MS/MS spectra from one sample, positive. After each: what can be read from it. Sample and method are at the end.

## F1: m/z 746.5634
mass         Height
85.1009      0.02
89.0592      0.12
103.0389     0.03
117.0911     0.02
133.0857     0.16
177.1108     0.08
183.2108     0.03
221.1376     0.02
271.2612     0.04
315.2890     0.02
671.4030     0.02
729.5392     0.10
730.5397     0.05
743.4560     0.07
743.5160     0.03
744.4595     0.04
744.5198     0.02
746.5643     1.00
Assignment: By mass alone: 117.0911 C6H13O2+, 103.0389 C4H7O3+, 89.0592 C4H9O2+, 85.1009 C6H13+. Retention 6.8 min.

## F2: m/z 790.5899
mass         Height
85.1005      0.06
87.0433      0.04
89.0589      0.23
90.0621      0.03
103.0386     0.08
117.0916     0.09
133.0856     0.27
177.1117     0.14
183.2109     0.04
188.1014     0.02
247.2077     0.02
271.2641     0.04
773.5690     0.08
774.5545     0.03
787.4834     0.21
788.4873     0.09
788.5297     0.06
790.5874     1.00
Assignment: C39H84NO14+; most likely C39H80O14 as [M+NH4]+. No structure assigned. Confidence 0.75. Retention 6.8 min.
Possible structures for C39H80O14 [M+NH4]+ (probability): CCCCCCCCCCCCCOCCOCCOCCOCCOCCOCCOCCOCCOCCOCCOCCOCCOCCO, p=0.29; CC(C)CCCCCCCCCCOCCOCCOCCOCCOCCOCCOCCOCCOCCOCCOCCOCCOCCO, p=0.03; none of these, p=0.68

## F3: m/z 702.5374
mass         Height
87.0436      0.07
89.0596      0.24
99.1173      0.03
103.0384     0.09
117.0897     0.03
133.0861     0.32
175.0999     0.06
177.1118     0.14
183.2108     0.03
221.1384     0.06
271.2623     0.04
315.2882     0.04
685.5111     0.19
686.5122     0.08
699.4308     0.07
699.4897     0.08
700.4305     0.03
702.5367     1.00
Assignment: [M+NH4]+ of C35H72O12; a weak lead is CCCCCCCCCCCCCOCCOCCOCCOCCOCCOCCOCCOCCOCCOCCOCCO or something close to it. Class: Organooxygen compounds. Confidence 0.51. Retention 6.8 min.
Possible structures for C35H72O12 [M+NH4]+ (probability): CCCCCCCCCCCCCOCCOCCOCCOCCOCCOCCOCCOCCOCCOCCOCCO, p=0.41; CC(C)CCCCCCCCCCOCCOCCOCCOCCOCCOCCOCCOCCOCCOCCOCCO, p=0.07; none of these, p=0.52

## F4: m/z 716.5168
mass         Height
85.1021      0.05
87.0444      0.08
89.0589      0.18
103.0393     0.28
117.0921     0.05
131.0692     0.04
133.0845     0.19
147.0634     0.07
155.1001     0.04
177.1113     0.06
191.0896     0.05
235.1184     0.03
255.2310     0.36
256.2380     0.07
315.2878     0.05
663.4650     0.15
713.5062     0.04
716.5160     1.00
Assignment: C35H74NO13+; most likely C35H70O13 as [M+NH4]+. No structure assigned. This scan alone may not settle the call. Confidence 0.78. Retention 6.8 min.
Possible structures for C35H70O13 [M+NH4]+ (probability): CCCCCCCCCCCCCOCCOCCOCCOCCOCCOCCOCCOCCOCCOCCOCC(=O)O, p=0.35; none of these, p=0.65

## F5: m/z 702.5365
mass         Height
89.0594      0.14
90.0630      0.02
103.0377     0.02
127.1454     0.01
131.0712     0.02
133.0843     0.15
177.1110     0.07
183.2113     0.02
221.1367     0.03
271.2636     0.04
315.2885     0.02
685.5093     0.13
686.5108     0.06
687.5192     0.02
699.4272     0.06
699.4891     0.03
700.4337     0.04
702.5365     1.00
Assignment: Precursor loses NH3 to 685.5093. [M+NH4]+ of C35H72O12; a weak lead is CCCCCCCCCCCCCOCCOCCOCCOCCOCCOCCOCCOCCOCCOCCOCCO or something close to it. Class: Organooxygen compounds. Confidence 0.51. Retention 6.8 min.
Possible structures for C35H72O12 [M+NH4]+ (probability): CCCCCCCCCCCCCOCCOCCOCCOCCOCCOCCOCCOCCOCCOCCOCCO, p=0.41; CC(C)CCCCCCCCCCOCCOCCOCCOCCOCCOCCOCCOCCOCCOCCOCCO, p=0.07; none of these, p=0.52

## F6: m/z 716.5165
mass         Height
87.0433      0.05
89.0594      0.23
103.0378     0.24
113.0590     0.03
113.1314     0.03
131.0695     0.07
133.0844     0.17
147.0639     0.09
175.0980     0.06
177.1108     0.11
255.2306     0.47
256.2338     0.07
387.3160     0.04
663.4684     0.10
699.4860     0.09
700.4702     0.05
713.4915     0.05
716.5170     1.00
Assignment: Precursor loses NH3 to 699.4860. C35H74NO13+; most likely C35H70O13 as [M+NH4]+. No structure assigned. This scan alone may not settle the call. Confidence 0.85. Retention 6.9 min.
Possible structures for C35H70O13 [M+NH4]+ (probability): CCCCCCCCCCCCCOCCOCCOCCOCCOCCOCCOCCOCCOCCOCCOCC(=O)O, p=0.39; none of these, p=0.61

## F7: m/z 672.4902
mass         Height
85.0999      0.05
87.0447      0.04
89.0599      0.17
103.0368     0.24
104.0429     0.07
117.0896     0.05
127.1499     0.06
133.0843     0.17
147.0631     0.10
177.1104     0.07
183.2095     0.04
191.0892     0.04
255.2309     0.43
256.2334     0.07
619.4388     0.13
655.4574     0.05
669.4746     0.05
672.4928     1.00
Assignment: By mass alone: 89.0599 C4H9O2+, 85.0999 C6H13+. Retention 6.9 min.

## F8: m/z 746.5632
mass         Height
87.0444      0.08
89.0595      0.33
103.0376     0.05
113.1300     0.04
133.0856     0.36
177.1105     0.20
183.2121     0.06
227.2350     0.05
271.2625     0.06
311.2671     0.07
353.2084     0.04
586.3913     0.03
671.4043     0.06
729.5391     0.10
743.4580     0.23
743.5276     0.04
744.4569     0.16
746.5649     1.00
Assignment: By mass alone: 103.0376 C4H7O3+, 89.0595 C4H9O2+, 87.0444 C4H7O2+. Retention 6.9 min.

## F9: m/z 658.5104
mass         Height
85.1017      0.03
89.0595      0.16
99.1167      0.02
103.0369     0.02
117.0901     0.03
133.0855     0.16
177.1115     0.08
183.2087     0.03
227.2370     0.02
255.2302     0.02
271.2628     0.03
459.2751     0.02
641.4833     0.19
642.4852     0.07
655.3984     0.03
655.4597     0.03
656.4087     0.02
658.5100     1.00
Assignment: Precursor loses NH3 to 641.4833. [M+NH4]+ of C33H68O11; a weak lead is C13-Alcohol-10-ethoxylate, CCCCCCCCCCCCCOCCOCCOCCOCCOCCOCCOCCOCCOCCOCCO or something close to it. Class: Organooxygen compounds. Confidence 0.52. Retention 6.9 min.
Possible structures for C33H68O11 [M+NH4]+ (probability): C13-Alcohol-10-ethoxylate, CCCCCCCCCCCCCOCCOCCOCCOCCOCCOCCOCCOCCOCCOCCO, p=0.40; CC(C)CCCCCCCCCCOCCOCCOCCOCCOCCOCCOCCOCCOCCOCCO, p=0.07; none of these, p=0.53

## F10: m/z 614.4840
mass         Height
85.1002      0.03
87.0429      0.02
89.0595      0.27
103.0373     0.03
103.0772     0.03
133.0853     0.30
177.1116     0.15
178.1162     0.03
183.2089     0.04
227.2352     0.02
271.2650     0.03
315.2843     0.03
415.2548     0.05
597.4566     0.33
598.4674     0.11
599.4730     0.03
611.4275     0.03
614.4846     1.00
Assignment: Precursor loses NH3 to 597.4566. [M+NH4]+ of C31H64O10; a weak lead is CCCCCCCCCCCCCOCCOCCOCCOCCOCCOCCOCCOCCOCCO or something close to it. Class: Organooxygen compounds. Confidence 0.51. Retention 6.9 min.
Possible structures for C31H64O10 [M+NH4]+ (probability): CCCCCCCCCCCCCOCCOCCOCCOCCOCCOCCOCCOCCOCCO, p=0.37; CC(C)CCCCCCCCCCOCCOCCOCCOCCOCCOCCOCCOCCOCCO, p=0.06; CCCCCCCCCCC(C)COCCOCCOCCOCCOCCOCCOCCOCCOCCO, p=0.04; none of these, p=0.53

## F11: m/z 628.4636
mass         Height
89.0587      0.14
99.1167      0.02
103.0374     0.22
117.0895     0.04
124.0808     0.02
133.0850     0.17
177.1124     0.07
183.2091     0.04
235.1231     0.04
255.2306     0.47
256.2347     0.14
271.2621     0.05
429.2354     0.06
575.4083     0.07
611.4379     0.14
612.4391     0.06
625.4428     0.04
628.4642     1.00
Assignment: [M+NH4]+ of C31H62O11; a weak lead is CCCCCCCCCCCCCOCCOCCOCCOCCOCCOCCOCCOCCOCC(=O)O or something close to it. This scan alone may not settle the call. Confidence 0.55. Retention 6.9 min.
Possible structures for C31H62O11 [M+NH4]+ (probability): CCCCCCCCCCCCCOCCOCCOCCOCCOCCOCCOCCOCCOCC(=O)O, p=0.55; none of these, p=0.45

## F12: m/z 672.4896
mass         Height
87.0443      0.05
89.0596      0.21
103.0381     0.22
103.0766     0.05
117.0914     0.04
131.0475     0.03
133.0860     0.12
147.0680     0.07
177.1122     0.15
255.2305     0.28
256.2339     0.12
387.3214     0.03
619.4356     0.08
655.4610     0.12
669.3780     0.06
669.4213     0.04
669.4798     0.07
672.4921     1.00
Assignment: Precursor loses NH3 to 655.4610. By mass alone: 117.0914 C6H13O2+, 103.0381 C4H7O3+, 89.0596 C4H9O2+, 87.0443 C4H7O2+. Formula candidates: C33H70NO12+ (score 0.58, explains 65%). If right, neutral C33H66O12, [M+NH4]+. Retention 6.9 min.

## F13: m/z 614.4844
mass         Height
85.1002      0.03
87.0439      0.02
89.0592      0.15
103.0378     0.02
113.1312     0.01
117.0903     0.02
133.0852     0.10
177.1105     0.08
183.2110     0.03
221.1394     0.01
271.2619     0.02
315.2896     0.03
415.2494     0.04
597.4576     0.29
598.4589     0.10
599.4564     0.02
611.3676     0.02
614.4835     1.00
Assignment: Precursor loses NH3 to 597.4576. [M+NH4]+ of C31H64O10; a weak lead is CCCCCCCCCCCCCOCCOCCOCCOCCOCCOCCOCCOCCOCCO or something close to it. Class: Organooxygen compounds. Confidence 0.51. Retention 6.9 min.
Possible structures for C31H64O10 [M+NH4]+ (probability): CCCCCCCCCCCCCOCCOCCOCCOCCOCCOCCOCCOCCOCCO, p=0.37; CC(C)CCCCCCCCCCOCCOCCOCCOCCOCCOCCOCCOCCOCCO, p=0.06; CCCCCCCCCCC(C)COCCOCCOCCOCCOCCOCCOCCOCCOCCO, p=0.04; none of these, p=0.53

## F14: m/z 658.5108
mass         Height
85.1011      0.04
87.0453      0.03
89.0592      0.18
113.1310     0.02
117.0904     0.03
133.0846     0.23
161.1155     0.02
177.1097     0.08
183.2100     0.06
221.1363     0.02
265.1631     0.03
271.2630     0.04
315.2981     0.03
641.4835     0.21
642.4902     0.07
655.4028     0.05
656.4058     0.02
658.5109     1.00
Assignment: Precursor loses NH3 to 641.4835. [M+NH4]+ of C33H68O11; a weak lead is C13-Alcohol-10-ethoxylate, CCCCCCCCCCCCCOCCOCCOCCOCCOCCOCCOCCOCCOCCOCCO or something close to it. Class: Organooxygen compounds. Confidence 0.52. Retention 6.9 min.
Possible structures for C33H68O11 [M+NH4]+ (probability): C13-Alcohol-10-ethoxylate, CCCCCCCCCCCCCOCCOCCOCCOCCOCCOCCOCCOCCOCCOCCO, p=0.40; CC(C)CCCCCCCCCCOCCOCCOCCOCCOCCOCCOCCOCCOCCOCCO, p=0.07; none of these, p=0.53

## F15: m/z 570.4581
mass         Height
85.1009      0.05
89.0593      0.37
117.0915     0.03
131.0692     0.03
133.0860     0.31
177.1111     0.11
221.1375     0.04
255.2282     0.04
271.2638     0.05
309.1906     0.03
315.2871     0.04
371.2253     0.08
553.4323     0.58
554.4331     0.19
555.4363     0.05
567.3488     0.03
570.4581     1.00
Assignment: Tentative composition C29H64NO9+. This scan alone may not settle the call. Confidence 0.63. Retention 6.9 min.

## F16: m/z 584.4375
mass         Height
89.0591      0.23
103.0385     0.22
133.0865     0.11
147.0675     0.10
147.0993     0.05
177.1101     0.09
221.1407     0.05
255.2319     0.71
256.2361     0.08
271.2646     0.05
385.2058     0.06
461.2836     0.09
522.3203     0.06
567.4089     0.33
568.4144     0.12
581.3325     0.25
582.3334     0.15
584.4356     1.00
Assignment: Precursor loses NH3 to 567.4089. [M+NH4]+ of C29H58O10; a weak lead is CCCCCCCCCCCCCOCCOCCOCCOCCOCCOCCOCCOCC(=O)O or something close to it. Class: Carboxylic acids and derivatives. Confidence 0.51. Retention 6.9 min.
Possible structures for C29H58O10 [M+NH4]+ (probability): CCCCCCCCCCCCCOCCOCCOCCOCCOCCOCCOCCOCC(=O)O, p=0.43; none of these, p=0.57

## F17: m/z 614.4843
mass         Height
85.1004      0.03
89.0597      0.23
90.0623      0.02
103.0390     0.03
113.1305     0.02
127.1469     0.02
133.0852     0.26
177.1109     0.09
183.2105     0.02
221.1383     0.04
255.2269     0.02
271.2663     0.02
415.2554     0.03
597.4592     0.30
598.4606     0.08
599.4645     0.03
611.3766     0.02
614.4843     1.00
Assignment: Composition C31H68NO10+; not identified further. Class: Organooxygen compounds. Confidence 0.98. Retention 6.9 min.

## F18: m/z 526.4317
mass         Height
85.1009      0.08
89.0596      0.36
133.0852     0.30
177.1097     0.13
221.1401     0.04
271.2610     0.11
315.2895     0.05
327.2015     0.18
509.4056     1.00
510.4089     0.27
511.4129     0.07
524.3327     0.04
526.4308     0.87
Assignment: Tentative composition C27H60NO8+. Another ion of the same compound would help confirm this. Retention 6.9 min.

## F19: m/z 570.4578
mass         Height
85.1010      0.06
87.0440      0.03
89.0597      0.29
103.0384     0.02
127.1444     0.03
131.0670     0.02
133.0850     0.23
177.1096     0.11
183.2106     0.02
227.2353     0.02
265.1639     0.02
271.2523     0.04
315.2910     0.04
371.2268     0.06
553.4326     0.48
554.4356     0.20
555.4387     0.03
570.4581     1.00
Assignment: Tentative composition C29H64NO9+. This scan alone may not settle the call. Retention 6.9 min.

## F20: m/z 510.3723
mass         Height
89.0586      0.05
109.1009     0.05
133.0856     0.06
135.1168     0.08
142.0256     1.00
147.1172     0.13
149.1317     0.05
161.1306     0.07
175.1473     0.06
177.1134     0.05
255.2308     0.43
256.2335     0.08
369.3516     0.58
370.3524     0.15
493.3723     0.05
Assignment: Precursor loses C2H8NO4P to 369.3516. [M+H]+ of C29H52NO4P; a weak lead is CC(C)CCCC(C)C1CCC2C3CC=C4CC(OP(=O)(O)OCCN)CCC4(C)C3CCC12C or something close to it. This scan alone may not settle the call. Confidence 0.58. Retention 6.9 min.
Possible structures (probability): CC(C)CCCC(C)C1CCC2C3CC=C4CC(OP(=O)(O)OCCN)CCC4(C)C3CCC12C as [M+H]+, p=0.33; CC(C)CCCC(C)C1CCC2C3CC=C4CC(OP5(=O)OCCO5)CCC4(C)C3CCC12C as [M+NH4]+, p=0.03; none of these, p=0.64

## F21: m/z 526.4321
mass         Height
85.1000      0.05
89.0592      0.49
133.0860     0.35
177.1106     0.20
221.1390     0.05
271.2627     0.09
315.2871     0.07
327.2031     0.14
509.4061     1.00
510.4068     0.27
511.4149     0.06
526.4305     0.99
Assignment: Tentative composition C27H60NO8+. Another ion of the same compound would help confirm this. Retention 6.9 min.

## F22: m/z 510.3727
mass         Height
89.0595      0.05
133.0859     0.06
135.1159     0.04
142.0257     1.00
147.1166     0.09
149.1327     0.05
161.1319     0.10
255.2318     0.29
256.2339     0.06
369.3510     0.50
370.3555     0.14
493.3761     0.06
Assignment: Precursor loses C2H8NO4P to 369.3510. [M+H]+ of C29H52NO4P; a weak lead is CC(C)CCCC(C)C1CCC2C3CC=C4CC(OP(=O)(O)OCCN)CCC4(C)C3CCC12C or something close to it. This scan alone may not settle the call. Confidence 0.58. Retention 6.9 min.
Possible structures (probability): CC(C)CCCC(C)C1CCC2C3CC=C4CC(OP(=O)(O)OCCN)CCC4(C)C3CCC12C as [M+H]+, p=0.33; CC(C)CCCC(C)C1CCC2C3CC=C4CC(OP5(=O)OCCO5)CCC4(C)C3CCC12C as [M+NH4]+, p=0.03; none of these, p=0.64

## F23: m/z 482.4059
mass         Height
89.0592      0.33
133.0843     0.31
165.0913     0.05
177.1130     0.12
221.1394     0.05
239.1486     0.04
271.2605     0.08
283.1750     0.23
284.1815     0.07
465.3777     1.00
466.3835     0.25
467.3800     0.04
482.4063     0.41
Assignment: Precursor loses NH3 to 465.3777. C25H56NO7+; most likely C25H52O7 as [M+NH4]+. No structure assigned. Class: Organooxygen compounds. Confidence 0.89. Retention 7.0 min.
Possible structures for C25H52O7 [M+NH4]+ (probability): CCCCCCCCCCCCCOCCOCCOCCOCCOCCOCCO, p=0.33; CC(C)CCCCCCCCCCOCCOCCOCCOCCOCCOCCO, p=0.15; none of these, p=0.52

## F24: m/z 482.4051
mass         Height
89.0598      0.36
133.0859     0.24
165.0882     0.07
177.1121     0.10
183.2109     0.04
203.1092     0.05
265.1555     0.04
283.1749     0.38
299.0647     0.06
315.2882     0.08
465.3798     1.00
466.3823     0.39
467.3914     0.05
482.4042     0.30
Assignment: Tentative composition C25H56NO7+. This scan alone may not settle the call. Retention 7.0 min.

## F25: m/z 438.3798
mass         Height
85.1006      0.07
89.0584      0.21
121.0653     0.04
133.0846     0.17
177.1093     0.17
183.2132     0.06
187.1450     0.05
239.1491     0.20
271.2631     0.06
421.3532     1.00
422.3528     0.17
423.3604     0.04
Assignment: Precursor loses NH3 to 421.3532. Tentative composition C23H52NO6+. Another ion of the same compound would help confirm this. Retention 7.0 min.

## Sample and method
Organism: Homo sapiens
Acquired on: maXis impact HD
Extract: 90% ethanol-water
Material: stool (fecal swab)
Method: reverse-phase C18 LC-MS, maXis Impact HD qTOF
Data set: American Gut Phase 1 - Metabolomics
Repository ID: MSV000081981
